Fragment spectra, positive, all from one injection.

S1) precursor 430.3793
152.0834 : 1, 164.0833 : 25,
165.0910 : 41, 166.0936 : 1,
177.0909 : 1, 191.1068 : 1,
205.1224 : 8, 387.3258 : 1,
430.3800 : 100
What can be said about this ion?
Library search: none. Candidate ion formulas, none certain: C25H53NO2P+, score 0.20. Low-mass fragments fit 165.0910 C10H13O2+. Observed at 19.6 min.

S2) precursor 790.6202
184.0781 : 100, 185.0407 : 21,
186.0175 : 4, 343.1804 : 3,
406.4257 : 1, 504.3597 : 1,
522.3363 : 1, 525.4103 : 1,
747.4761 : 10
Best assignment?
Tentative composition C44H87NO8P+. The selected precursor is its M+2 isotope peak. Observed at 21.7 min.

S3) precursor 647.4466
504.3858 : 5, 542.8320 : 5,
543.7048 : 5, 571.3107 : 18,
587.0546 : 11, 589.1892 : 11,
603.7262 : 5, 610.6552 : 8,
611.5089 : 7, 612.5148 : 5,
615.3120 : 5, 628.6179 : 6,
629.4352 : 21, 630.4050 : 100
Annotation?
Tentative composition C33H63N2O10+. Another ion of the same compound would help confirm this. Observed at 4.9 min.

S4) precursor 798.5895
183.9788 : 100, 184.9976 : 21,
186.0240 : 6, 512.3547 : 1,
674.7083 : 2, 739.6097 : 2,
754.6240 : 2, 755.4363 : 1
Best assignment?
Tentative composition C45H83NO8P+. Observed at 19.5 min.

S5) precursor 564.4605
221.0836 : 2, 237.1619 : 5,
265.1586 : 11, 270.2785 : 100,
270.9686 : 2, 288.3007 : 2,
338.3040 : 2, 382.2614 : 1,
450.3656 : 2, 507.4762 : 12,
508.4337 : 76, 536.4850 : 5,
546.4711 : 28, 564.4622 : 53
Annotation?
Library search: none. Candidate ion formulas, none certain: C34H62NO5+, score 0.73. Under C34H62NO5+: assigned ions: 508.4337 C31H58NO4+, 270.2785 C17H36NO+, 265.1586 C19H21O+. Observed at 14.6 min.

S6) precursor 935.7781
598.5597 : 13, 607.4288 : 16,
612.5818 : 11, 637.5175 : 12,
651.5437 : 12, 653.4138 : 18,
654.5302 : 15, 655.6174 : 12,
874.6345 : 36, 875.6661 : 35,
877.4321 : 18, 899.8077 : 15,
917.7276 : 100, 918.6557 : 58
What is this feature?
Tentative composition C59H103N2O6+. Another ion of the same compound would help confirm this. Observed at 26.2 min.

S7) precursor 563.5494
247.2483 : 3, 265.2352 : 6,
282.2330 : 100 [C21H30+•], 464.4104 : 4,
481.3130 : 3, 503.2225 : 8,
504.3804 : 8, 505.2673 : 4,
526.5215 : 8, 527.4923 : 7,
544.4527 : 19, 545.4410 : 32,
546.3677 : 8, 547.3345 : 4
What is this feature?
Composition C36H71N2O2+; not identified further. This scan alone may not settle the call. (p = 0.98). Observed at 9.5 min.

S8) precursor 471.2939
101.0594 : 4 [C5H9O2+], 111.0439 : 15 [C6H7O2+],
125.0960 : 9 [C8H13O+], 129.0546 : 10 [C6H9O3+],
171.1015 : 46 [C9H15O3+], 189.1121 : 8 [C9H17O4+],
197.1172 : 6 [C11H17O3+], 215.1277 : 19 [C11H19O4+],
221.1534 : 9 [C14H21O2+], 239.1640 : 15 [C14H23O3+],
257.1745 : 100 [C14H25O4+], 325.2370 : 8 [C19H33O4+],
385.2217 : 10 [C20H33O7+], 471.2947 : 91 [C25H43O8+ precursor]
Identity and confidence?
Tentative composition C25H43O8+. (p = 0.54). Observed at 5.9 min.

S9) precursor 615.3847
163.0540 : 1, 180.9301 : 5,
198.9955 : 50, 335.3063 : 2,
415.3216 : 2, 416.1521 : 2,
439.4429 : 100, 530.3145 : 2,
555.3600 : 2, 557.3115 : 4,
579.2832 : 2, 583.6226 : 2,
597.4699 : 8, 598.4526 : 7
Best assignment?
Composition C34H56NaO8+; not identified further. Another ion of the same compound would help confirm this. Observed at 9.4 min.

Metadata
Source: Homo sapiens
Preparation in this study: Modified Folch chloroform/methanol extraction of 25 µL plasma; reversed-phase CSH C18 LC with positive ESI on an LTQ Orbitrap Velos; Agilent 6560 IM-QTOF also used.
Sample metadata: material: plasma; method: LC-MS positive mode, Orbitrap Velos, CSH column; extract: modified Folch chloroform/methanol
Project: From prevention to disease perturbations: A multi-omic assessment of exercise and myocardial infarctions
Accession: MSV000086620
